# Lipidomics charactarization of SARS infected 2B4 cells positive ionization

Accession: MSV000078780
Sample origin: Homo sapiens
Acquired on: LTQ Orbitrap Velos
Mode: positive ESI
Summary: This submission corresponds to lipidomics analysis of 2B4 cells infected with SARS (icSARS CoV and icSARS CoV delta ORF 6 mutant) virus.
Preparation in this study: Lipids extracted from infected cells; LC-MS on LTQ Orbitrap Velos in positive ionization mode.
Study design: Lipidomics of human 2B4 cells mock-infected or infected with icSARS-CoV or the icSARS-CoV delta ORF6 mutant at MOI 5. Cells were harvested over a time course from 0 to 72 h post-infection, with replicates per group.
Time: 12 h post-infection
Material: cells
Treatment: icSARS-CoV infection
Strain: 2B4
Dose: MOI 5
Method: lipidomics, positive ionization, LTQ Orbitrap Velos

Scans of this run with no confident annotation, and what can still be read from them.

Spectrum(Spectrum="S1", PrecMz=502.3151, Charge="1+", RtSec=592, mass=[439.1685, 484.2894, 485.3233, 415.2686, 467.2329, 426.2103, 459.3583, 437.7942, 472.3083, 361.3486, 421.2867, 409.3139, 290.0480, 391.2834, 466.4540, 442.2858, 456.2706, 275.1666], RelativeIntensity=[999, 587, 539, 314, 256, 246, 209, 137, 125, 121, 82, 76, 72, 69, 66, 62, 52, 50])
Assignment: Best ion formula, uncertain: C29H44NO6+. A better scan would help confirm this. Much of the strong signal is not assigned to this ion.

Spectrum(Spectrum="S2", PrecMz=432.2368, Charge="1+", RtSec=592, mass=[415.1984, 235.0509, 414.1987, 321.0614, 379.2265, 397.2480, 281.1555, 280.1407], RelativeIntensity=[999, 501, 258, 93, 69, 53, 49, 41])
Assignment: Best ion formula, uncertain: C24H34NO6+. A better scan would help confirm this.

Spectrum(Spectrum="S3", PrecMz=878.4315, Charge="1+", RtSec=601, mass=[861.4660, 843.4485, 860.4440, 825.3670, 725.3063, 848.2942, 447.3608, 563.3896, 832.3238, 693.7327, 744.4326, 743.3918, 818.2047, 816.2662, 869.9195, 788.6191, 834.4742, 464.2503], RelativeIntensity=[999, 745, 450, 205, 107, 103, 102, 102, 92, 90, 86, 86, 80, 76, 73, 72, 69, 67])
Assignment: Best ion formula, uncertain: C48H64NO14+. This ion alone may not settle the call. Much of the strong signal is not assigned to this ion.

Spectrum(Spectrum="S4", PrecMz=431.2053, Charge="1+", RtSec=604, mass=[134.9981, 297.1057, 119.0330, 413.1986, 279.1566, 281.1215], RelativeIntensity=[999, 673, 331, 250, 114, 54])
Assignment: No confident match or formula.

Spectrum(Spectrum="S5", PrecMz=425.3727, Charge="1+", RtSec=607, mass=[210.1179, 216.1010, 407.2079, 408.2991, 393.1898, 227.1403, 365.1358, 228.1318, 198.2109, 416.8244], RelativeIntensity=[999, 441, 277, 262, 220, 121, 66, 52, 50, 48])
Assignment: Best ion formula, uncertain: C25H49N2O3+. A better scan would help confirm this. Much of the strong signal is not assigned to this ion.

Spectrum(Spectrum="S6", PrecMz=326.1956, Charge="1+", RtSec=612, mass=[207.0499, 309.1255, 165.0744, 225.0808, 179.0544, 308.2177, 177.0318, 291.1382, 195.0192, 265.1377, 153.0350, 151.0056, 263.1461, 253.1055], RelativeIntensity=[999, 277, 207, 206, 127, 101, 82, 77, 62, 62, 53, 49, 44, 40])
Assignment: Ion formula C17H28NO5+; adduct and structure open. A better scan would help confirm this. Much of the strong signal is not assigned to this ion.

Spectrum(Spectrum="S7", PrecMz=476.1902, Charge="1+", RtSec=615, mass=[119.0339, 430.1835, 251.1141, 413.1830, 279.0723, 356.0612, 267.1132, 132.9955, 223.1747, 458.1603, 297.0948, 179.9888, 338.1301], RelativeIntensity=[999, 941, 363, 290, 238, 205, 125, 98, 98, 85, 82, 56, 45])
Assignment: Best ion formula, uncertain: C24H30NO9+. A better scan would help confirm this. Confidence 0.75.
Annotated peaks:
119.0339: C4H7O4+
251.1141: C13H17NO4+•
279.0723: C10H15O9+
297.0948: C14H17O7+
413.1830: C23H27NO6+•
430.1835: C23H28NO7+ (loss of CH2O2)

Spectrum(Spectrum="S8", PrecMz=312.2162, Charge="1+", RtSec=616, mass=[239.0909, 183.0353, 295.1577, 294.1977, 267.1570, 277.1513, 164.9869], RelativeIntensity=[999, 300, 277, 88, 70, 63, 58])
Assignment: Ion formula C17H30NO4+; adduct and structure open. A better scan would help confirm this. Much of the strong signal is not assigned to this ion.
